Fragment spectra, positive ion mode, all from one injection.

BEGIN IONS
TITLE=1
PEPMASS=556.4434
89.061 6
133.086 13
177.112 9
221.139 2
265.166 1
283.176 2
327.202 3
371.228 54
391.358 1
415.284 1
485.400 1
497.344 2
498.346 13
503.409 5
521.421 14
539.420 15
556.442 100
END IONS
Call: Tentatively Octaethylene glycol monododecyl ether, CCCCCCCCCCCCOCCOCCOCCOCCOCCOCCOCCOCCO or a related isomer (C28H58O9, [M+NH4]+). It comes off at 93 s.
Assigned peaks: 556.442 = precursor; 371.228 = C16H35O9+; 327.202 = C14H31O8+; 283.176 = C12H27O7+; 221.139 = C10H21O5+; 177.112 = C8H17O4+; 133.086 = C6H13O3+
Chance of each structure for C28H58O9 [M+NH4]+: Octaethylene glycol monododecyl ether, CCCCCCCCCCCCOCCOCCOCCOCCOCCOCCOCCOCCO (0.60); CCCCCCCCCCC(C)OCCOCCOCCOCCOCCOCCOCCOCCO (in silico) (0.03); something else (0.37)

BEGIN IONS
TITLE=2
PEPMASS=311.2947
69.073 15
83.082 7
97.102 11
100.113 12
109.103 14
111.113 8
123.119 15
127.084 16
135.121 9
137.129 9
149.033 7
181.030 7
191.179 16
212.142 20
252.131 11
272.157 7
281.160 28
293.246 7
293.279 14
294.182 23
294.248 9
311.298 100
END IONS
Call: By mass alone: 100.113 C6H14N+. No confident formula. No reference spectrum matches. It comes off at 102 s.

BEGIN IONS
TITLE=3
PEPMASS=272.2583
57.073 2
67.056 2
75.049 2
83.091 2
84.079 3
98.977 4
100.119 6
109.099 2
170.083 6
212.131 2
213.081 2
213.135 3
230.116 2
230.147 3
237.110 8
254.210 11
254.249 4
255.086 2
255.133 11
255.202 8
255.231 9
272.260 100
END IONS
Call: The ion is C16H34NO2+. It comes off at 97 s.

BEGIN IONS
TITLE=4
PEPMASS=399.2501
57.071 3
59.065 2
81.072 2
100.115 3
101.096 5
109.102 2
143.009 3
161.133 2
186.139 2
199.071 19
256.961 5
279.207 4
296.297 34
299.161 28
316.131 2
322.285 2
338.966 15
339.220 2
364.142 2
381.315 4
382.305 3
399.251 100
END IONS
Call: The ion is C18H40O7P+. A better scan would help confirm this. It comes off at 95 s.

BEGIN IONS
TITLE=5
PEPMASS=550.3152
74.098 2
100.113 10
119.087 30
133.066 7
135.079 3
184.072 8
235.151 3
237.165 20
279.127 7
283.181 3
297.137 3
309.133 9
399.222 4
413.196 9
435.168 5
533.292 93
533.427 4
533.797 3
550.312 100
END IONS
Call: Neutral losses: NH3 to 533.292. By mass alone: 119.087 C9H11+, 100.113 C6H14N+. No confident formula. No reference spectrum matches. It comes off at 98 s.

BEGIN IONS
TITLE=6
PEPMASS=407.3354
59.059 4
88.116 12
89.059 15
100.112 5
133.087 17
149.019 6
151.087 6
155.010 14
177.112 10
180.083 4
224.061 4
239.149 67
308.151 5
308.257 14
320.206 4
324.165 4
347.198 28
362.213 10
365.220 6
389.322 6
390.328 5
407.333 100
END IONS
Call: By mass alone: 100.112 C6H14N+, 89.059 C4H9O2+. Often a marker: 89.059 (polyethylene glycol unit); isomers are possible. No confident formula. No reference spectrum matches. It comes off at 103 s.

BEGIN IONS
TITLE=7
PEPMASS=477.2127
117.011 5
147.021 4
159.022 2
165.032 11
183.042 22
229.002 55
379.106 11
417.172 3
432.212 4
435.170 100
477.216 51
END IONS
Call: Tentative composition C22H39O7P2+. It comes off at 95 s.
Assigned peaks: 477.216 = precursor; 435.170 = C19H33O7P2+ (loss of C3H6); 379.106 = C15H25O7P2+ (loss of C7H14); 229.002 = C5H11O6P2+; 165.032 = C5H10O4P+; 147.021 = C5H8O3P+

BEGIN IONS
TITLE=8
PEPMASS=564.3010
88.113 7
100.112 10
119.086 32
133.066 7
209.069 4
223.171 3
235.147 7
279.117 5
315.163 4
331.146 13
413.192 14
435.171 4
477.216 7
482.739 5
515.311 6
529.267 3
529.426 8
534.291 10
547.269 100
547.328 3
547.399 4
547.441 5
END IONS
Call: Neutral losses: CH2O to 534.291. By mass alone: 119.086 C9H11+, 100.112 C6H14N+, 88.113 C5H14N+. No confident formula. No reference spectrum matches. It comes off at 93 s.

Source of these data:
Run type: pooled QC
Method: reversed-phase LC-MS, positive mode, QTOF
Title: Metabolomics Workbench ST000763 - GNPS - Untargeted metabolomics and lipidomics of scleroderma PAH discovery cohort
